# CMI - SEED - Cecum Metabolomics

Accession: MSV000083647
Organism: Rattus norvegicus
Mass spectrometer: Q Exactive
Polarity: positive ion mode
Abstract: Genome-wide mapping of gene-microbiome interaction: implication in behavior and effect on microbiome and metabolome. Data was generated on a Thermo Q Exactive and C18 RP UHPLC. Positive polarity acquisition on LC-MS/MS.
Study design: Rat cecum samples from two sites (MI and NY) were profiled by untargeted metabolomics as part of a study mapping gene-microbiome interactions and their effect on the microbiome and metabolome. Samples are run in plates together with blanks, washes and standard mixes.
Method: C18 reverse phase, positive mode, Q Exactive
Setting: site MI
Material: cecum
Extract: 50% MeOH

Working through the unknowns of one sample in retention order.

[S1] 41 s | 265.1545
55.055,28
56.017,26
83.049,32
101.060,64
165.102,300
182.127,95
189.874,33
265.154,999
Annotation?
Ion formula probably C14H21N2O3+.
Annotated peaks: m/z 265.154 precursor; m/z 165.102 C9H13N2O+; m/z 101.060 C5H9O2+; m/z 83.049 C5H7O+; m/z 55.055 C4H7+

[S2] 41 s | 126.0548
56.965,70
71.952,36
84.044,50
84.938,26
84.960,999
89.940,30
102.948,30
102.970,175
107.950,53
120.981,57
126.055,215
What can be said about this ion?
Composition C6H8NO2+; not identified further. This scan alone may not settle the call. Some main peaks are unassigned, so the spectrum may be mixed.

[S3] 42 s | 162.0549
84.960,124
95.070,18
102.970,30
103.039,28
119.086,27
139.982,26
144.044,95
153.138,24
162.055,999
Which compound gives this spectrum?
Composition C9H8NO2+; not identified further.

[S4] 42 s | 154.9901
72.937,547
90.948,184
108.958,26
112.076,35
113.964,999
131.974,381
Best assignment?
Reads as inorganic or metal-containing ion.

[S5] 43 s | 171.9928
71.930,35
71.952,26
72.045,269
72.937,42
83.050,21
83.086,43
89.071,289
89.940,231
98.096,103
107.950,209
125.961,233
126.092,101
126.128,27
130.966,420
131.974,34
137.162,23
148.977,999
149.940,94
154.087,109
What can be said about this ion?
Reads as inorganic or metal-containing ion.

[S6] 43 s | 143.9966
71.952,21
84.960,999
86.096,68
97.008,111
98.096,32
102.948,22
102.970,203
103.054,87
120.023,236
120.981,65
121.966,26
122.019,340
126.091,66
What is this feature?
Reads as inorganic or metal-containing ion. This scan alone may not settle the call.

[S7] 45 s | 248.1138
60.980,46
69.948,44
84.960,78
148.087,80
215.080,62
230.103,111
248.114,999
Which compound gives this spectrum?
Likely formula C11H13N5O2 ([M+H]+, ion C11H14N5O2+). This scan alone may not settle the call.
Annotated peaks: m/z 248.114 precursor; m/z 230.103 C11H12N5O+ (H2O lost); m/z 215.080 C10H9N5O+•; m/z 148.087 C8H10N3+

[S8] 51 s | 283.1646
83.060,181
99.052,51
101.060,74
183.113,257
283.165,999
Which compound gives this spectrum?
Ion formula probably C14H23N2O4+. Another ion of the same compound would help confirm this.
Annotated peaks: m/z 283.165 precursor; m/z 183.113 C9H15N2O2+; m/z 101.060 C5H9O2+; m/z 83.060 C4H7N2+

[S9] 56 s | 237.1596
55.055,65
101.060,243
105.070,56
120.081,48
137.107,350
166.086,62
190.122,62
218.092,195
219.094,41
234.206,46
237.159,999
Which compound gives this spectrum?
Ion formula probably C13H21N2O2+. This scan alone may not settle the call.
Annotated peaks: m/z 237.159 precursor; m/z 190.122 C12H16NO+ (CH5NO lost); m/z 166.086 C9H12NO2+ (C4H9N lost); m/z 137.107 C8H13N2+; m/z 120.081 C8H10N+; m/z 105.070 C8H9+; m/z 101.060 C5H9O2+; m/z 55.055 C4H7+

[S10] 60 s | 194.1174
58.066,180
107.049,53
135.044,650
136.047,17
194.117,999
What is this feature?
[M]+ of C11H16NO2; best candidate, uncertain: (4-carboxyphenyl)methyl-trimethylazanium, C[N+](C)(C)Cc1ccc(C(=O)O)cc1.
Possible structures for C11H16NO2 [M]+ (probability): (4-carboxyphenyl)methyl-trimethylazanium, C[N+](C)(C)Cc1ccc(C(=O)O)cc1 58%; (3-carboxyphenyl)methyl-trimethylazanium, C[N+](C)(C)Cc1cccc(C(=O)O)c1 6%; none of these 36%
Annotated peaks: m/z 194.117 precursor; m/z 135.044 C8H7O2+ (C3H9N lost); m/z 107.049 C7H7O+ (C4H9NO lost); m/z 58.066 C3H8N+

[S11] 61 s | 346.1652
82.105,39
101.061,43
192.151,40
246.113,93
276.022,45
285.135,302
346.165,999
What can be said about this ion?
Ion formula probably C19H24NO5+. This scan alone may not settle the call.
Possible structures for C19H23NO5 [M+H]+ (probability): COC(=O)CCCOc1cc2c(cc1OC)C(=O)C1CCCC1C=N2 11%; none of these 89%
Annotated peaks: m/z 346.165 precursor; m/z 285.135 C17H19NO3+•; m/z 246.113 C14H16NO3+; m/z 192.151 C13H20O+•; m/z 101.061 C5H9O2+

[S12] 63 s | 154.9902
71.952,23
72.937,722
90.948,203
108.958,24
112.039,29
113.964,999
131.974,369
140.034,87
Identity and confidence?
Reads as inorganic or metal-containing ion.

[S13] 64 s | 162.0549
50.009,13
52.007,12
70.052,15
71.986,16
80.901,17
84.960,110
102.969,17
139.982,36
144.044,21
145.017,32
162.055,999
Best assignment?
Likely formula C9H7NO2 ([M+H]+, ion C9H8NO2+).

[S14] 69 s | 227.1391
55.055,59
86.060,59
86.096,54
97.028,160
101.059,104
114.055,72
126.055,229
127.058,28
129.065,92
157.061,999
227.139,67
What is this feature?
[M+H]+ of C11H18N2O3; best candidate, uncertain: pentobarbital, CCCC(C)C1(CC)C(=O)NC(=O)NC1=O.
Possible structures for C11H18N2O3 [M+H]+ (probability): pentobarbital, CCCC(C)C1(CC)C(=O)NC(=O)NC1=O 62%; Amobarbital, CCC1(CCC(C)C)C(=O)N=C(O)NC1=O 14%; 5-ethyl-5-pentan-3-yl-1,3-diazinane-2,4,6-trione, CCC(CC)C1(CC)C(=O)NC(=O)NC1=O 8%; none of these 16%
Annotated peaks: m/z 227.139 precursor; m/z 157.061 C6H9N2O3+ (C5H10 lost); m/z 129.065 C5H9N2O2+ (C6H10O lost); m/z 126.055 C6H8NO2+; m/z 114.055 C5H8NO2+; m/z 101.059 C5H9O2+; m/z 97.028 C5H5O2+; m/z 86.096 C5H12N+; m/z 86.060 C4H8NO+; m/z 55.055 C4H7+

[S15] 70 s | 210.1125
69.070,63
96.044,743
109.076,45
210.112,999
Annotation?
Likely formula C11H15NO3 ([M+H]+, ion C11H16NO3+).
Annotated peaks: m/z 210.112 precursor; m/z 96.044 C5H6NO+; m/z 69.070 C5H9+

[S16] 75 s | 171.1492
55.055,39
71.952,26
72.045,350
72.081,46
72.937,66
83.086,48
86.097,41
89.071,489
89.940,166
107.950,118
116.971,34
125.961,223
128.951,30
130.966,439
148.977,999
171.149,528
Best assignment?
Ion formula probably C9H19N2O+. Some main peaks are unassigned, so the spectrum may be mixed.

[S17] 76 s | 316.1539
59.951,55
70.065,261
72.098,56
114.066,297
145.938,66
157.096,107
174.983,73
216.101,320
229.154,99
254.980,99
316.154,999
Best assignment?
Composition C18H22NO4+; not identified further. This scan alone may not settle the call.

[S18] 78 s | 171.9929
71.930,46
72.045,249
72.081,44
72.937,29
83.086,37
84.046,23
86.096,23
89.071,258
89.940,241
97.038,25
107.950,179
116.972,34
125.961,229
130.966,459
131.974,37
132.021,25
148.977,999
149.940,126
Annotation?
Reads as inorganic or metal-containing ion.

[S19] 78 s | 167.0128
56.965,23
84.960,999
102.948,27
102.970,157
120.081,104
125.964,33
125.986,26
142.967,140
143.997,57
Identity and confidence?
Probably not a sample metabolite as such: calcium adduct ion, CaC5H7N2O2+.
